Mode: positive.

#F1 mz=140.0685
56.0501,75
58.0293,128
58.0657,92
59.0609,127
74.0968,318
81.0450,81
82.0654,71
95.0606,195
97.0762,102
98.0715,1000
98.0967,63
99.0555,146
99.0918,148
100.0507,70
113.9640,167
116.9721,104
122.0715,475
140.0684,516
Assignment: Composition C5H11NNaO2+; not identified further. This ion alone may not settle the call. RT 415 s.

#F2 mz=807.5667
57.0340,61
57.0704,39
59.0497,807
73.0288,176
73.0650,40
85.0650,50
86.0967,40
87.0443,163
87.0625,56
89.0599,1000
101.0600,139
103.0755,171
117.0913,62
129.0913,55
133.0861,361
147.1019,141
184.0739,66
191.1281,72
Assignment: Ion formula probably C45H80N2O8P+. This ion alone may not settle the call. Estimated probability 0.63. RT 416 s.
Annotated peaks: 57.0340: C3H5O+ | 59.0497: C3H7O+ | 73.0288: C3H5O2+ | 85.0650: C5H9O+ | 87.0443: C4H7O2+ | 101.0600: C5H9O2+ | 103.0755: C5H11O2+ | 117.0913: C6H13O2+ | 129.0913: C7H13O2+ | 147.1019: C7H15O3+ | 184.0739: C5H15NO4P+ | 191.1281: C9H19O4+

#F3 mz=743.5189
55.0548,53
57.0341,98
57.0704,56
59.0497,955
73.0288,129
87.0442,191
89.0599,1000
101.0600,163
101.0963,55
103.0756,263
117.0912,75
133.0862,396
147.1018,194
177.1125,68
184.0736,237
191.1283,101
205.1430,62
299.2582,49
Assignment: Low-mass fragments fit 147.1018 C7H15O3+, 133.0862 C6H13O3+, 117.0912 C6H13O2+, 103.0756 C5H11O2+, 101.0963 C6H13O+, 101.0600 C5H9O2+, 89.0599 C4H9O2+, 87.0442 C4H7O2+, 73.0288 C3H5O2+, 59.0497 C3H7O+, 57.0704 C4H9+, 57.0341 C3H5O+. Commonly read as 133.0862 (polyethylene glycol unit), 89.0599 (polyethylene glycol unit), though other structures fit. No confident formula. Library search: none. RT 419 s.

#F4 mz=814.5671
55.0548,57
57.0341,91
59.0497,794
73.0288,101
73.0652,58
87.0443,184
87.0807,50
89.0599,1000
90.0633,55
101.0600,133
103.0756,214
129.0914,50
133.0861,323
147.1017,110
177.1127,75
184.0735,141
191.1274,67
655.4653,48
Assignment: Low-mass fragments fit 147.1017 C7H15O3+, 133.0861 C6H13O3+, 103.0756 C5H11O2+, 101.0600 C5H9O2+, 89.0599 C4H9O2+, 87.0443 C4H7O2+, 73.0652 C4H9O+, 73.0288 C3H5O2+, 59.0497 C3H7O+, 57.0341 C3H5O+. Commonly read as 133.0861 (polyethylene glycol unit), 89.0599 (polyethylene glycol unit), though other structures fit. No confident formula. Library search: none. RT 421 s.

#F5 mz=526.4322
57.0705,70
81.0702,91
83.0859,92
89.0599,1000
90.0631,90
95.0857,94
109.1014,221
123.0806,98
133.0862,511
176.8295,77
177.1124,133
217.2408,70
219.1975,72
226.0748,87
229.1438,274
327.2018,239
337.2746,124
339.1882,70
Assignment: Ion C27H60NO8+, likely [M+NH4]+ of C27H56O8; structure open. Likely class: Organooxygen compounds. This scan alone may not settle the call. Estimated probability 0.92. RT 422 s.
Structure candidates for C27H56O8 [M+NH4]+, most likely first: CCCCCCCCCCCCCOCCOCCOCCOCCOCCOCCOCCO, p=0.17 | CCCCCCCCCCCC(C)OCCOCCOCCOCCOCCOCCOCCO (in silico), p=0.09 | not listed, p=0.74
Annotated peaks: 57.0705: C4H9+ | 81.0702: C6H9+ | 83.0859: C6H11+ | 95.0857: C7H11+ | 109.1014: C8H13+ | 123.0806: C8H11O+ | 229.1438: C12H21O4+ | 327.2018: C14H31O8+ (C13H29N lost)

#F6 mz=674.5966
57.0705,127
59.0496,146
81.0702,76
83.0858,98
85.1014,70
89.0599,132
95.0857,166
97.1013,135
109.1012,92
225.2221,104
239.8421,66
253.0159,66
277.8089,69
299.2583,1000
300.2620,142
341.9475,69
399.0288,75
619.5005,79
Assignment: Ion formula probably C39H80NO7+. RT 427 s.
Annotated peaks: 57.0705: C4H9+ | 59.0496: C3H7O+ | 81.0702: C6H9+ | 83.0858: C6H11+ | 85.1014: C6H13+ | 95.0857: C7H11+ | 97.1013: C7H13+ | 109.1012: C8H13+ | 225.2221: C15H29O+ | 299.2583: C18H35O3+

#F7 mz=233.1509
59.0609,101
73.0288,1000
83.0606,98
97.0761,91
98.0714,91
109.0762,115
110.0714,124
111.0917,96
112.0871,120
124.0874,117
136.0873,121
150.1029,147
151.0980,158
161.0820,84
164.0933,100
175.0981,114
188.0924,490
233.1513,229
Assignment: Ion formula probably C11H17N6+. This ion alone may not settle the call. Estimated probability 0.60. RT 433 s.
Annotated peaks: 59.0609: C2H7N2+ (C9H10N4 lost) | 83.0606: C4H7N2+ (C7H10N4 lost) | 97.0761: C5H9N2+ (C6H8N4 lost) | 98.0714: C4H8N3+ (C7H9N3 lost) | 109.0762: C6H9N2+ (C5H8N4 lost) | 110.0714: C5H8N3+ (C6H9N3 lost) | 111.0917: C6H11N2+ (C5H6N4 lost) | 112.0871: C5H10N3+ (C6H7N3 lost) | 124.0874: C6H10N3+ (C5H7N3 lost) | 136.0873: C7H10N3+ (C4H7N3 lost) | 150.1029: C8H12N3+ (C3H5N3 lost) | 151.0980: C7H11N4+ (C4H6N2 lost) | 161.0820: C8H9N4+ (C3H8N2 lost) | 164.0933: C7H10N5+ (C4H7N lost) | 175.0981: C9H11N4+ (C2H6N2 lost) | 188.0924: C9H10N5+ (C2H7N lost) | 233.1513: C11H17N6+ (precursor)

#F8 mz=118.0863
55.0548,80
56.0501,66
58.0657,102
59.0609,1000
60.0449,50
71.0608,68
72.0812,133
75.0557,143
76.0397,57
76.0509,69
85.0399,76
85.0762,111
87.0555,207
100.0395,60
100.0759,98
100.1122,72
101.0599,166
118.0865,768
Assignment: Composition C5H12NO2+; not identified further. Much of the strong signal is not assigned to this ion. RT 439 s.

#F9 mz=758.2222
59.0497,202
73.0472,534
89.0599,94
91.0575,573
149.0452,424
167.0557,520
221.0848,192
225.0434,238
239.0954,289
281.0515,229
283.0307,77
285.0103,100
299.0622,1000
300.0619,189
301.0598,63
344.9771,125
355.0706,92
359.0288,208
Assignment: Low-mass fragments fit 149.0452 C5H9O5+, 89.0599 C4H9O2+, 59.0497 C3H7O+. No confident formula. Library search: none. RT 444 s.

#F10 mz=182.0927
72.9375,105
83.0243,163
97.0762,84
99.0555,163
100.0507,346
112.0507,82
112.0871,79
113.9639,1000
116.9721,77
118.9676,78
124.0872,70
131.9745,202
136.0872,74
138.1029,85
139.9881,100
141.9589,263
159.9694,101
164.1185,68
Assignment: Ion formula probably C8H12N3O2+. Much of the strong signal is not assigned to this ion. RT 448 s.

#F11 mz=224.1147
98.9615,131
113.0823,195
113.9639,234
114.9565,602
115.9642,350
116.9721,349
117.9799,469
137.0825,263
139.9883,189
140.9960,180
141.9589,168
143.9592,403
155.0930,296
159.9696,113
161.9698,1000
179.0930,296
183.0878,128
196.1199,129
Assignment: Losses from the precursor: CO to 196.1199, CH3NO to 179.0930. Low-mass fragments fit 155.0930 C6H11N4O+, 137.0825 C6H9N4+, 113.0823 C4H9N4+. No confident formula. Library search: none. RT 449 s.

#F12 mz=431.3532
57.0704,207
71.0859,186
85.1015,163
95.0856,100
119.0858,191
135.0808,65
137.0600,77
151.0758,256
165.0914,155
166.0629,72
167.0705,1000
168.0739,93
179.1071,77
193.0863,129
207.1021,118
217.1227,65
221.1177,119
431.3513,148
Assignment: Ion C28H47O3+, likely [M+H]+ of C28H46O3; structure open. Estimated probability 0.74. RT 468 s.
Structure candidates for C28H46O3 [M+H]+, most likely first: CC(=CCC1=C(O)C(C)=C(C)C(=O)C1=O)CCCC(C)CCCC(C)CCCC(C)C, p=0.25 | CC1=C(C)C2=C(CCC(C)(CCCC(C)CCCC(C)CCCC(C)C)O2)C(=O)C1=O, p=0.19 | 2-hexadecyl-2,7,8-trimethyl-3,4-dihydrochromene-5,6-dione, CCCCCCCCCCCCCCCCC1(C)CCC2=C(O1)C(C)=C(C)C(=O)C2=O, p=0.03 | not listed, p=0.53
Annotated peaks: 57.0704: C4H9+ | 71.0859: C5H11+ | 85.1015: C6H13+ | 95.0856: C7H11+ | 119.0858: C9H11+ | 135.0808: C9H11O+ | 137.0600: C8H9O2+ | 151.0758: C9H11O2+ | 165.0914: C10H13O2+ | 167.0705: C9H11O3+ | 179.1071: C11H15O2+ | 193.0863: C11H13O3+ | 207.1021: C12H15O3+ | 217.1227: C14H17O2+ | 221.1177: C13H17O3+ | 431.3513: C28H47O3+ (precursor)

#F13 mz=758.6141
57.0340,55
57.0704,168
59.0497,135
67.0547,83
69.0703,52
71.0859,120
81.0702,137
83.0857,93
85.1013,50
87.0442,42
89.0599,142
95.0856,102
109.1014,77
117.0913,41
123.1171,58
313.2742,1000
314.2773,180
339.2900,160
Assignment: Tentative formulas, best first: C43H84NO9+ 0.65. The first would be C43H83NO9 as [M+H]+. If C43H84NO9+: peaks explained: 339.2900 C21H39O3+, 313.2742 C19H37O3+, 123.1171 C9H15+, 117.0913 C6H13O2+, 109.1014 C8H13+, 95.0856 C7H11+, 87.0442 C4H7O2+, 85.1013 C6H13+, 83.0857 C6H11+, 81.0702 C6H9+, 71.0859 C5H11+, 69.0703 C5H9+, 67.0547 C5H7+, 59.0497 C3H7O+, 57.0704 C4H9+, 57.0340 C3H5O+. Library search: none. RT 470 s.

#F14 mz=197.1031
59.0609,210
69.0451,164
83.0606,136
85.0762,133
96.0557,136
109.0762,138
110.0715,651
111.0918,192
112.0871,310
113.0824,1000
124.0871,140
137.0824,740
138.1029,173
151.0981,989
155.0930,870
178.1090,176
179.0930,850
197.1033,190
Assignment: Ion C8H13N4O2+, likely [M+H]+ of C8H12N4O2; structure open. Estimated probability 0.87. RT 475 s.
Annotated peaks: 59.0609: C2H7N2+ (C6H6N2O2 lost) | 69.0451: C3H5N2+ (C5H8N2O2 lost) | 83.0606: C4H7N2+ (C4H6N2O2 lost) | 85.0762: C4H9N2+ (C4H4N2O2 lost) | 96.0557: C4H6N3+ (C4H7NO2 lost) | 109.0762: C6H9N2+ (C2H4N2O2 lost) | 110.0715: C5H8N3+ (C3H5NO2 lost) | 111.0918: C6H11N2+ (C2H2N2O2 lost) | 112.0871: C5H10N3+ (C3H3NO2 lost) | 113.0824: C4H9N4+ (C4H4O2 lost) | 124.0871: C6H10N3+ (C2H3NO2 lost) | 137.0824: C6H9N4+ (C2H4O2 lost) | 138.1029: C7H12N3+ (CHNO2 lost) | 151.0981: C7H11N4+ (CH2O2 lost) | 155.0930: C6H11N4O+ (C2H2O lost) | 179.0930: C8H11N4O+ (H2O lost) | 197.1033: C8H13N4O2+ (precursor)

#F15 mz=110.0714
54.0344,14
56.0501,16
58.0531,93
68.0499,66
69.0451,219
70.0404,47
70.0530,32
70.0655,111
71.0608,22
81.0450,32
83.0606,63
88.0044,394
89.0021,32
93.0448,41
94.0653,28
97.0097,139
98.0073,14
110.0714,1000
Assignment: Composition C5H8N3+; not identified further. Estimated probability 1.00. RT 483 s.
Annotated peaks: 56.0501: C3H6N+ (C2H2N2 lost) | 68.0499: C4H6N+ (CH2N2 lost) | 69.0451: C3H5N2+ (C2H3N lost) | 70.0655: C4H8N+ (CN2 lost) | 71.0608: C3H7N2+ (C2HN lost) | 81.0450: C4H5N2+ (CH3N lost) | 83.0606: C4H7N2+ (HCN lost) | 93.0448: C5H5N2+ (NH3 lost) | 110.0714: C5H8N3+ (precursor)

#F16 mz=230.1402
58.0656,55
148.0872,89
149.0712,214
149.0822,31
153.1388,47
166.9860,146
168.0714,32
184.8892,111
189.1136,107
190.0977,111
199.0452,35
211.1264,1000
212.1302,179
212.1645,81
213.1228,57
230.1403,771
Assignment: Ion formula probably C12H16N5+. This ion alone may not settle the call. Much of the strong signal is not assigned to this ion. RT 489 s.

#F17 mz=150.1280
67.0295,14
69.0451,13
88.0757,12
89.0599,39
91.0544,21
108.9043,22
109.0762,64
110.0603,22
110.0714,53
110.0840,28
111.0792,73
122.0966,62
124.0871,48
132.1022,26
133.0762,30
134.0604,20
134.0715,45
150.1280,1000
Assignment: Ion formula probably C10H16N+. RT 490 s.

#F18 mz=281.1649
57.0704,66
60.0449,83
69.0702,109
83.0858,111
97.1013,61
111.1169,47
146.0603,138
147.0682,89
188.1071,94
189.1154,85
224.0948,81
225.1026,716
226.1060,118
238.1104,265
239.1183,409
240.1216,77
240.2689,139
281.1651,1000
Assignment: Likely metal adduct ion. Estimated probability 0.52. RT 490 s.

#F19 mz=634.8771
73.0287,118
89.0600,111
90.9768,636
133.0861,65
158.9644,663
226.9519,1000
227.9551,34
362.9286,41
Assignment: Likely inorganic or metal-containing ion. Estimated probability 0.80. RT 492 s.

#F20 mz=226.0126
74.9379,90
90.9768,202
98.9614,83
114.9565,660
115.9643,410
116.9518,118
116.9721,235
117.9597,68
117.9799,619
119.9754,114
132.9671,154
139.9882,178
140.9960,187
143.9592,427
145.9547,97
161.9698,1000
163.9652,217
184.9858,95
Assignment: Likely inorganic or metal-containing ion. Estimated probability 0.80. RT 495 s.

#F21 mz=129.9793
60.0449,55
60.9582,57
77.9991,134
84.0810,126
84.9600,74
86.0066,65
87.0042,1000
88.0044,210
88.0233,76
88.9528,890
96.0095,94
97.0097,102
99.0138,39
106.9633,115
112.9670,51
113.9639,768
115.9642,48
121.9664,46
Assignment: No confident formula. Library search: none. RT 502 s.

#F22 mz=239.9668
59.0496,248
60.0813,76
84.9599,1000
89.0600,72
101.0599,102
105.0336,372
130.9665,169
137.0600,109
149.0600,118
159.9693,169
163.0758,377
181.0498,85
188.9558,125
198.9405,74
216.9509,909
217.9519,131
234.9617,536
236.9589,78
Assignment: Likely inorganic or metal-containing ion. Estimated probability 0.80. RT 503 s.

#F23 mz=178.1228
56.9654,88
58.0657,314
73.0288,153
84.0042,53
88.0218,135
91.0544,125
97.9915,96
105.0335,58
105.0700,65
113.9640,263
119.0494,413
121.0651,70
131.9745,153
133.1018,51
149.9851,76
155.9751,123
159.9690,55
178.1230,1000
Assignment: Composition C11H16NO+; not identified further. RT 503 s.

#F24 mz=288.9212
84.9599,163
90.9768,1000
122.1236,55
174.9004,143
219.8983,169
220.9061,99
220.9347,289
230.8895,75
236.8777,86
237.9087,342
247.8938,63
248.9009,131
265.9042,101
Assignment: Likely inorganic or metal-containing ion. Estimated probability 0.80. RT 504 s.

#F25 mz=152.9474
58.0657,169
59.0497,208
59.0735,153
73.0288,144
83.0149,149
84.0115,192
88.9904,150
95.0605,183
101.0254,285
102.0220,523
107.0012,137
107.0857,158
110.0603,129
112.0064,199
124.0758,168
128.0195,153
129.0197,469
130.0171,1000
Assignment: No confident formula. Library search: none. RT 563 s.

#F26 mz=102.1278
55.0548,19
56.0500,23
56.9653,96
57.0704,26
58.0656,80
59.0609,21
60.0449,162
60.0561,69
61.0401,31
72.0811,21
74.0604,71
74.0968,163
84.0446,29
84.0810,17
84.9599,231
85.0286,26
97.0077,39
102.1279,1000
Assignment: Ion C6H16N+, likely [M+H]+ of C6H15N; structure open. RT 590 s.

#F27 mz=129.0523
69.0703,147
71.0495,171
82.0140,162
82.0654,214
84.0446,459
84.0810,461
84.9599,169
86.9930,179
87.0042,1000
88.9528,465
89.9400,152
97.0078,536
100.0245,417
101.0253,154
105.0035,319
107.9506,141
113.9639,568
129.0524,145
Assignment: Losses from the precursor: C3H6 to 87.0042. Low-mass fragments fit 84.0446 C4H6NO+. Commonly read as 84.0446 (glutamate or glutamine fragment), though other structures fit. No confident formula. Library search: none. RT 596 s.

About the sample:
Sample origin: Mus musculus
MS platform: Q Exactive
Study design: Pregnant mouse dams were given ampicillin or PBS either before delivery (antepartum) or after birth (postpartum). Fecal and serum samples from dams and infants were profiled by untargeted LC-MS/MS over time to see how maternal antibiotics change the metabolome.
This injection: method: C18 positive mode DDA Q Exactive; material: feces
Project: Maternal Infant Mouse Antibiotics
Accession: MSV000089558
